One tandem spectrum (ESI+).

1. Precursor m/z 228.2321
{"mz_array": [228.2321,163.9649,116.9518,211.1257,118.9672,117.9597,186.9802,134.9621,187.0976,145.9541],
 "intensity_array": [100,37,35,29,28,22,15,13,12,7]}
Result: Tentative composition C14H30NO+. Much of the strong signal is not assigned to this ion. RT = 9.2 min

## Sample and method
Organism: Mus musculus
Mass spectrometer: Q Exactive
Sample metadata: extract: methanol-water (4:1); material: serum; strain: C57BL/6N; method: C18 reverse phase, positive mode, Q Exactive; treatment: sleep deprivation
Dataset: ONR Primary - plasma
